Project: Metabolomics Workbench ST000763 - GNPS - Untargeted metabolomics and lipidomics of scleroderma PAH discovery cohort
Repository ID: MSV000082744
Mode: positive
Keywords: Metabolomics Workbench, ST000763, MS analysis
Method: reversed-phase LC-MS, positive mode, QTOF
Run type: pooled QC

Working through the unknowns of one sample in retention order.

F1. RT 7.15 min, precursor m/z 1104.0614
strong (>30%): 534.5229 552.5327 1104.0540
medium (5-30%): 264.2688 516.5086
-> Best ion formula, uncertain: C70H139N2O6+. Some main peaks are unassigned, so the spectrum may be mixed.

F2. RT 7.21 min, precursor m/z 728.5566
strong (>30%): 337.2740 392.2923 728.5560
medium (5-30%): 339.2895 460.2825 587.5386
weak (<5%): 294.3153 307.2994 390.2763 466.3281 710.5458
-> Tentatively the lipid PE O-36:3 (C41H78NO7P, [M+H]+). (p = 0.52).
Assigned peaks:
- 307.2994: C21H39O+
- 337.2740: C21H37O3+
- 339.2895: C21H39O3+
- 390.2763: C20H41NO4P+
- 392.2923: C20H43NO4P+
- 460.2825: C23H43NO6P+
- 587.5386: C39H71O3+
- 710.5458: C41H77NO6P+ loss of H2O
- 728.5560: C41H79NO7P+ (precursor)

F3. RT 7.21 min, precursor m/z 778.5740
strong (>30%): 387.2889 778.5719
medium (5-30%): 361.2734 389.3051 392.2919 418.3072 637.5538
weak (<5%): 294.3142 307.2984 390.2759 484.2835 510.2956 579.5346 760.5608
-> Tentatively the lipid PE O-40:6 (C45H80NO7P, [M+H]+). (p = 0.55).
Assigned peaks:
- 361.2734: C23H37O3+
- 387.2889: C25H39O3+
- 389.3051: C25H41O3+
- 390.2759: C20H41NO4P+
- 392.2919: C20H43NO4P+
- 418.3072: C22H45NO4P+
- 510.2956: C27H45NO6P+
- 760.5608: C45H79NO6P+ loss of H2O
- 778.5719: C45H81NO7P+ (precursor)

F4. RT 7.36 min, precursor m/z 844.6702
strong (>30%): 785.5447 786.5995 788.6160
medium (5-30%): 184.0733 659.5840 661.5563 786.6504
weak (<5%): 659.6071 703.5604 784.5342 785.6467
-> Best ion formula, uncertain: C48H93NO8P+. What was isolated is the M+2 isotope of that ion. (p = 0.51)

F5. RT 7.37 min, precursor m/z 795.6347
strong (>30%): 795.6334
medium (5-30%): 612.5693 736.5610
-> C44H89N2NaO6P+; most likely C44H89N2O6P as [M+Na]+. No structure assigned. Likely class: Sphingolipids. (p = 0.95).
Assigned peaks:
- 736.5610: C41H80NNaO6P+ loss of C3H9N
- 795.6334: C44H89N2NaO6P+ (precursor)

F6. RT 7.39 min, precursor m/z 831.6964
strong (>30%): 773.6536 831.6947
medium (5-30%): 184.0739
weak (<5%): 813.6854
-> Probably SM 42:1;O3, C47H95N2O7P, as [M+H]+. This scan alone may not settle the call. (p = 0.74).
Assigned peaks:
- 184.0739: C5H15NO4P+
- 773.6536: C44H90N2O6P+ loss of C3H6O
- 831.6947: C47H96N2O7P+ (precursor)

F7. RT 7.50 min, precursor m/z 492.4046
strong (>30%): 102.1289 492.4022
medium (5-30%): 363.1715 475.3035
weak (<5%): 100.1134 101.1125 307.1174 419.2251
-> Best ion formula, uncertain: C30H54NO4+. This scan alone may not settle the call. (p = 0.79)

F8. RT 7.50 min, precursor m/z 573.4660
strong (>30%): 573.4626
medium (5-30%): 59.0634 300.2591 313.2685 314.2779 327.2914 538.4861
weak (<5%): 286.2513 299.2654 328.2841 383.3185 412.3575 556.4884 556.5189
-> Best ion formula, uncertain: C35H66KO3+. Another ion of the same compound would help confirm this.

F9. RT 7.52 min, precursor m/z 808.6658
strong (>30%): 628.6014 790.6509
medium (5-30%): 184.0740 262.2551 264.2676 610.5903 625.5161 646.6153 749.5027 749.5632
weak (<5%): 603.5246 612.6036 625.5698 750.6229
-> Ion formula C48H90NO8+; adduct and structure open.

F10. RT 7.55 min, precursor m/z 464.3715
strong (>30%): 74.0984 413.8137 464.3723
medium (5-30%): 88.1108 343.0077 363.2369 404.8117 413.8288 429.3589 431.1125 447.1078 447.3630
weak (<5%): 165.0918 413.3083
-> Best ion formula, uncertain: C28H50NO4+. This scan alone may not settle the call.

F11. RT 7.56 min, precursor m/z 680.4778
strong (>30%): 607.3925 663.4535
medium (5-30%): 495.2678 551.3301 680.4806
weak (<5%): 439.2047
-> [M+NH4]+ of C42H63O4P, probably Tris(2,4-di-tert-butylphenyl)phosphate, CC(C)(C)c1ccc(OP(=O)(Oc2ccc(C(C)(C)C)cc2C(C)(C)C)Oc2ccc(C(C)(C)C)cc2C(C)(C)C)c(C(C)(C)C)c1. Likely class: Organic phosphoric acids and derivatives. (p = 0.73).
Assigned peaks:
- 439.2047: C26H32O4P+
- 495.2678: C30H40O4P+
- 551.3301: C34H48O4P+
- 607.3925: C38H56O4P+ loss of C4H11N
- 663.4535: C42H64O4P+ loss of NH3
- 680.4806: C42H67NO4P+ (precursor)
Structure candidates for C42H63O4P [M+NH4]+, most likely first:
- 0.73 Tris(2,4-di-tert-butylphenyl)phosphate, CC(C)(C)c1ccc(OP(=O)(Oc2ccc(C(C)(C)C)cc2C(C)(C)C)Oc2ccc(C(C)(C)C)cc2C(C)(C)C)c(C(C)(C)C)c1
- 0.04 tris(3,5-ditert-butylphenyl) phosphate, CC(C)(C)c1cc(OP(=O)(Oc2cc(C(C)(C)C)cc(C(C)(C)C)c2)Oc2cc(C(C)(C)C)cc(C(C)(C)C)c2)cc(C(C)(C)C)c1
- 0.23 other

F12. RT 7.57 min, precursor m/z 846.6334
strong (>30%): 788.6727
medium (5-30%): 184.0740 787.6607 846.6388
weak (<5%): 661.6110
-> Best ion formula, uncertain: C48H90NNaO7P+. This scan alone may not settle the call. Some main peaks are unassigned, so the spectrum may be mixed.

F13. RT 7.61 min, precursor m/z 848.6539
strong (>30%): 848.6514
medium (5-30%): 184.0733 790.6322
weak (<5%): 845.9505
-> C50H91NO7P+; most likely C50H90NO7P as [M+H]+. No structure assigned. Likely class: Glycerophospholipids. This scan alone may not settle the call. (p = 0.77).
Assigned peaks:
- 184.0733: C5H15NO4P+
- 848.6514: C50H91NO7P+ (precursor)

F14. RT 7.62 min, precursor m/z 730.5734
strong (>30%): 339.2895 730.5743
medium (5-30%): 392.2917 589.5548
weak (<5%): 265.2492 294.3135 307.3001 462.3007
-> Tentatively the lipid PE O-36:2 (C41H80NO7P, [M+H]+). (p = 0.55).
Assigned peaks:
- 307.3001: C21H39O+
- 339.2895: C21H39O3+
- 392.2917: C20H43NO4P+
- 462.3007: C23H45NO6P+
- 589.5548: C39H73O3+
- 730.5743: C41H81NO7P+ (precursor)

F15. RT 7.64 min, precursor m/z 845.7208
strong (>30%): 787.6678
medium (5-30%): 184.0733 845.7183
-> Best ion formula, uncertain: C48H97N2O9+. Another ion of the same compound would help confirm this. (p = 0.55).
Assigned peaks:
- 184.0733: C9H12O4+•
- 787.6678: C46H91O9+ loss of C2H6N2
- 845.7183: C48H97N2O9+ (precursor)

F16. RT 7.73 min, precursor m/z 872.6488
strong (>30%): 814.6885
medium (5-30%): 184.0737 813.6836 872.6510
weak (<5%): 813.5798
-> Best ion formula, uncertain: C50H92NNaO7P+. Some main peaks are unassigned, so the spectrum may be mixed.

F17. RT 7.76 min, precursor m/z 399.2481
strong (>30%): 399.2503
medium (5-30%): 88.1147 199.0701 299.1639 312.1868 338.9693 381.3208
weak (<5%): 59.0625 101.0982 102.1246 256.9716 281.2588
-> Likely Tri(butoxyethyl)phosphate, CCCCOCCOP(=O)(OCCOCCCC)OCCOCCCC or a close isomer (C18H39O7P, [M+H]+).

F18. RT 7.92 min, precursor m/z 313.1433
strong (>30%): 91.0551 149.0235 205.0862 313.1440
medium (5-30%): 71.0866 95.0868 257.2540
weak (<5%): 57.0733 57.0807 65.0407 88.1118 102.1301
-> Likely Benzyl butyl phthalate, CCCCOC(=O)c1ccccc1C(=O)OCc1ccccc1 or a close isomer (C19H20O4, [M+H]+). Likely class: Benzene and substituted derivatives. (p = 0.80).
Assigned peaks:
- 71.0866: C5H11+
- 91.0551: C7H7+
- 95.0868: C7H11+
- 149.0235: C8H5O3+
- 205.0862: C12H13O3+
- 313.1440: C19H21O4+ (precursor)
Structure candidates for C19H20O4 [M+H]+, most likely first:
- 0.44 Benzyl butyl phthalate, CCCCOC(=O)c1ccccc1C(=O)OCc1ccccc1
- 0.56 other

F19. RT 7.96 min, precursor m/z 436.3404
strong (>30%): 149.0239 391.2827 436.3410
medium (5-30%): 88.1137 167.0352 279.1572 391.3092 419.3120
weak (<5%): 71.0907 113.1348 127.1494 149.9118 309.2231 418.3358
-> C26H46NO4+; most likely C26H42O4 as [M+NH4]+. No structure assigned. Likely class: Benzene and substituted derivatives. This scan alone may not settle the call. (p = 0.75).
Assigned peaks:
- 127.1494: C9H19+
- 149.0239: C8H5O3+
- 167.0352: C8H7O4+
- 391.2827: C24H39O4+ loss of C2H7N
- 391.3092: C24H41NO3+•
- 436.3410: C26H46NO4+ (precursor)

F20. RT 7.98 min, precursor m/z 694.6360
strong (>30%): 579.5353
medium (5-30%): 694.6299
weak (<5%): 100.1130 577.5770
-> Best ion formula, uncertain: C43H84NO5+. (p = 0.70).
Assigned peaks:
- 579.5353: C37H71O4+
- 694.6299: C43H84NO5+ (precursor)

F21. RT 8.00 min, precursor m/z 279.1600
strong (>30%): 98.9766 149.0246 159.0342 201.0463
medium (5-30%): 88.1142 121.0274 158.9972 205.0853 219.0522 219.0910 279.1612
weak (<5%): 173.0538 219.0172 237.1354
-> Likely calcium adduct ion: CaC10H27N2O4+. (p = 0.73)

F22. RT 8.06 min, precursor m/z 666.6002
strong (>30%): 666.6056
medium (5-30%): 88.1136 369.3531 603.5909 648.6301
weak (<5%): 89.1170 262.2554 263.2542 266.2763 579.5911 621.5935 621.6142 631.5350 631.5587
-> Best ion formula, uncertain: C41H80NO5+. This scan alone may not settle the call.

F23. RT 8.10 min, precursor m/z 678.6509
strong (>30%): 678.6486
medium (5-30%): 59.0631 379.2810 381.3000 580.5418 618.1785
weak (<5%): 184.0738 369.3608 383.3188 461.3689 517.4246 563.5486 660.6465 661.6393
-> Likely inorganic or metal-containing ion. This scan alone may not settle the call. (p = 0.75)

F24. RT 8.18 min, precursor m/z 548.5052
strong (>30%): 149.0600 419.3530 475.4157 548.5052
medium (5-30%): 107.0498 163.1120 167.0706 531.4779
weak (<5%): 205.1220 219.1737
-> Likely Irganox 1076, CCCCCCCCCCCCCCCCCCOC(=O)CCc1cc(C(C)(C)C)c(O)c(C(C)(C)C)c1 or a close isomer (C35H62O3, [M+NH4]+). Likely class: Fatty Acyls. (p = 0.87).
Assigned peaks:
- 107.0498: C7H7O+
- 149.0600: C9H9O2+
- 163.1120: C11H15O+
- 167.0706: C9H11O3+
- 419.3530: C27H47O3+
- 475.4157: C31H55O3+ loss of C4H11N
- 531.4779: C35H63O3+ loss of NH3
- 548.5052: C35H66NO3+ (precursor)
Structure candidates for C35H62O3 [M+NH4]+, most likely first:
- 0.39 Irganox 1076, CCCCCCCCCCCCCCCCCCOC(=O)CCc1cc(C(C)(C)C)c(O)c(C(C)(C)C)c1
- 0.03 octadecyl 3-(2,3-ditert-butyl-4-hydroxyphenyl)propanoate, CCCCCCCCCCCCCCCCCCOC(=O)CCc1ccc(O)c(C(C)(C)C)c1C(C)(C)C
- 0.58 other

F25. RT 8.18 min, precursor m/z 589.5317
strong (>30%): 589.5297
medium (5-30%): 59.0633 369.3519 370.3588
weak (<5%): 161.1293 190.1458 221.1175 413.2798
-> Ion formula C37H69N2O3+; adduct and structure open. Another ion of the same compound would help confirm this.

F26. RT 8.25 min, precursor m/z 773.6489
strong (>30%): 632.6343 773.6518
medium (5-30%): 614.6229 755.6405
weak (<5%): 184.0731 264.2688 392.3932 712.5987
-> Tentatively the lipid PE-Cer 42:1;O2 (C44H89N2O6P, [M+H]+). (p = 0.70).
Assigned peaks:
- 184.0731: C5H15NO4P+
- 264.2688: C18H34N+
- 614.6229: C42H80NO+
- 632.6343: C42H82NO2+
- 712.5987: C42H83NO5P+ loss of C2H7NO
- 755.6405: C44H88N2O5P+ loss of H2O
- 773.6518: C44H90N2O6P+ (precursor)

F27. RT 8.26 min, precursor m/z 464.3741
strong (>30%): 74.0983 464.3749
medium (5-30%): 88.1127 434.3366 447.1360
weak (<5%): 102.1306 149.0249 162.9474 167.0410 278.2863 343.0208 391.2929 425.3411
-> Best ion formula, uncertain: C28H50NO4+. This scan alone may not settle the call.

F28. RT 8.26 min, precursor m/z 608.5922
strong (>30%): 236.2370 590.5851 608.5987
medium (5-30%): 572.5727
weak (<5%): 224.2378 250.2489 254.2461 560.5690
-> Tentatively the lipid Cer 39:1;O2 (C39H77NO3, [M+H]+). (p = 0.62).
Assigned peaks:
- 236.2370: C16H30N+
- 590.5851: C39H76NO2+ loss of H2O
- 608.5987: C39H78NO3+ (precursor)

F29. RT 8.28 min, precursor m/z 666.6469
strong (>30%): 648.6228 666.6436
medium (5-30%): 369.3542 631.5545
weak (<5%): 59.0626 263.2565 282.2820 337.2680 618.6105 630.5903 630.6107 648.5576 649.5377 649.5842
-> Likely inorganic or metal-containing ion. This scan alone may not settle the call. (p = 0.78)
